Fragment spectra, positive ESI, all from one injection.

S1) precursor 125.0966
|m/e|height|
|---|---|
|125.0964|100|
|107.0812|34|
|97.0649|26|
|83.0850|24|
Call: Ion C8H13O+, likely [M+H]+ of C8H12O; structure open. RT 105 s.
Assigned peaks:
  m/z 125.0964 precursor
  m/z 97.0649 C6H9O+ (loss of C2H4)
  m/z 83.0850 C6H11+ (loss of C2H2O)
Possible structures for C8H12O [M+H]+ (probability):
  6-Methyl-3,5-heptadien-2-one, CC(=O)C=CC=C(C)C (0.06)
  1,5-Octadien-3-one, C=CC(=O)CC=CCC (0.05)
  2-ethyl-3-methylcyclopent-2-en-1-one, CCC1=C(C)CCC1=O (0.04)
  1-(5-methylcyclopenten-1-yl)ethanone, CC(=O)C1=CCCC1C (0.04)
  2,3-Dimethyl-2-cyclohexen-1-one, CC1=C(C)C(=O)CCC1 (0.04)
  not listed (0.77)

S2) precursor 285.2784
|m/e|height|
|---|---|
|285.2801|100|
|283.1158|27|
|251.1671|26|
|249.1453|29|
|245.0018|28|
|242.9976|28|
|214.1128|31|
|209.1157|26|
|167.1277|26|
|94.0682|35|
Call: Best ion formula, uncertain: C18H37O2+. This scan alone may not settle the call. Some main peaks are unassigned, so the spectrum may be mixed. RT 105 s.

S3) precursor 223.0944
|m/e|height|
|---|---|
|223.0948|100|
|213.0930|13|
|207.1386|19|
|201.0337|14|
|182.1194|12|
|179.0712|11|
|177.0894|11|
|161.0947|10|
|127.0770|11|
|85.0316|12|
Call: Best ion formula, uncertain: C10H16NaO4+. This scan alone may not settle the call. RT 106 s.

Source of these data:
Listed for the study as a whole: Homo sapiens, environmental samples
MS platform: maXis
Study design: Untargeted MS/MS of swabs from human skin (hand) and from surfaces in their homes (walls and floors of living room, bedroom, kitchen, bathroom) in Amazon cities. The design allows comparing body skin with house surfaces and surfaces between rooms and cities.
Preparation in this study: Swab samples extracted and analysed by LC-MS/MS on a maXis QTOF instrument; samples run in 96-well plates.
Material: house floor surface
Study: Amazon skin and environmental samples
Keywords: Amazon, skin, environment
